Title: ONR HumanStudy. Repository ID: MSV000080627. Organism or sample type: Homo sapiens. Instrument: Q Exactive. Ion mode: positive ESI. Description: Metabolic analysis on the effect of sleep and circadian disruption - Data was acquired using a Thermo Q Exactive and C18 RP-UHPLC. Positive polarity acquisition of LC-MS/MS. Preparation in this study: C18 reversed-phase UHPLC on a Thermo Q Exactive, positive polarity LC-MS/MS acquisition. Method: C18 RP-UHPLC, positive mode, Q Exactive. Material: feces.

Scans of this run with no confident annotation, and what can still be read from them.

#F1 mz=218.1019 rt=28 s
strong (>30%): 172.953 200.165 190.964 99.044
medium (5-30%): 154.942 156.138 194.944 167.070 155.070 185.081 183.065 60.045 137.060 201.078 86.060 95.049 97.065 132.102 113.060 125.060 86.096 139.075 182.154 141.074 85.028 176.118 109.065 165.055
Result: Tentative composition C9H16NO5+. This scan alone may not settle the call.

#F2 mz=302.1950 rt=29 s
strong (>30%): 151.039 [C8H7O3+] 302.195 [C15H28NO5+ precursor] 202.107 [C9H16NO4+] 123.044 [C7H7O2+]
medium (5-30%): 102.091 [C5H12NO+] 162.076 [C6H12NO4+] 147.044 [C9H7O2+] 139.039 [C7H7O3+] 165.057 181.050 145.050 [C6H9O4+] 123.117 [C9H15+] 193.050 169.049 163.039 [C9H7O3+] 85.028 [C4H5O2+] 152.043 203.111 170.053 84.081 [C5H10N+] 153.057 207.069 85.066 [C5H9O+] 137.061 127.041
weak (<5%): 285.079 99.045 [C5H7O2+] 109.030 [C6H5O2+]
Result: Tentative composition C15H28NO5+. Estimated probability 0.56.
Possible structures for C15H27NO5 [M+H]+ (probability): 0.22 CC1(C)CC(O)CC(C)(C)N1CCOC(=O)CCC(=O)O; 0.08 CC1(C)CC(O)CC(C)(C)N1CCOC(=O)CCOC=O; 0.70 something else

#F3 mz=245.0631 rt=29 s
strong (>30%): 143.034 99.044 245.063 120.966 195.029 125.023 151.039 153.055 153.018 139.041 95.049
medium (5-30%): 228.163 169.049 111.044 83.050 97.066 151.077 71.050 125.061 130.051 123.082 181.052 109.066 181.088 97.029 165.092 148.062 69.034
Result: Unknown.

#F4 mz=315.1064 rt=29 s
strong (>30%): 167.070 [C9H11O3+] 225.075 [C11H13O5+] 315.108 [C14H19O8+ precursor]
medium (5-30%): 226.079 179.073 207.068 223.075 269.106 151.077 165.056 169.063 85.029 [C4H5O2+] 149.060 [C9H9O2+] 297.096 [C14H17O7+] 193.088 123.045 [C7H7O2+] 95.050 [C6H7O+] 168.075 84.081 69.034 [C4H5O+]
weak (<5%): 193.050 [C10H9O4+] 116.071 203.056 [C8H11O6+] 99.045 [C5H7O2+] 153.056 [C8H9O3+] 298.169 70.066 97.029 [C5H5O2+]
Result: Tentative composition C14H19O8+. Estimated probability 0.78.

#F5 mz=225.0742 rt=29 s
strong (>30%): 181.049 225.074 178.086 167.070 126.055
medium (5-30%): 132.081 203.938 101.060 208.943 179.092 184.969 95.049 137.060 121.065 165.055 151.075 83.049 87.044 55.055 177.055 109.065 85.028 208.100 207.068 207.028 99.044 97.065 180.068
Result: Mass differences fit C2H2O3 to 151.075. Low-mass fragments fit 132.081 C9H10N+, 87.044 C4H7O2+, 85.028 C4H5O2+, 55.055 C4H7+.

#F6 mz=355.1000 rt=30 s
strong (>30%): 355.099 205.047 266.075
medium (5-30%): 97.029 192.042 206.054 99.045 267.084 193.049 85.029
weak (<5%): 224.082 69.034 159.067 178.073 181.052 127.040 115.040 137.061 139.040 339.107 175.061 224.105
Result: Low-mass fragments fit 99.045 C5H7O2+, 97.029 C5H5O2+, 85.029 C4H5O2+.

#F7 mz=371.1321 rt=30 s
strong (>30%): 371.130 [C16H20N4NaO5+ precursor] 205.047 266.075 339.105 [C15H16N4NaO4+]
medium (5-30%): 198.076 [C9H12NO4+] 97.028 [C5H5O2+] 85.029 [C4H5O2+] 115.040 [C5H7O3+] 133.051 267.083 206.054 [C7H9N3NaO3+] 121.030 [C7H5O2+] 340.115 197.081 87.045 [C4H7O2+] 69.034 [C4H5O+] 151.040 [C8H7O3+] 145.051 [C7H5N4+]
weak (<5%): 127.040 [C6H7O3+] 266.049 112.040 [C5H6NO2+] 227.104 167.072 84.081 [C5H10N+] 70.066 [C4H8N+] 73.029 [C3H5O2+] 116.072 [C5H10NO2+] 284.091
Result: [M+Na]+ of C16H20N4O5; a weak lead is Porfiromycin, COC12C(COC(N)=O)C3=C(C(=O)C(C)=C(N)C3=O)N1CC1C2N1C or something close to it. This scan alone may not settle the call. Estimated probability 0.52.

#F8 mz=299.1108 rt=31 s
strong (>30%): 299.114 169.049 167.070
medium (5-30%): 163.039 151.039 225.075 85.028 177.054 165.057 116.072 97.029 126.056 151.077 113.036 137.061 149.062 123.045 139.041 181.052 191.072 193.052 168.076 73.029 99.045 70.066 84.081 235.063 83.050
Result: Reads as calcium adduct ion (CaC12H23N2O2S+). Estimated probability 0.55.
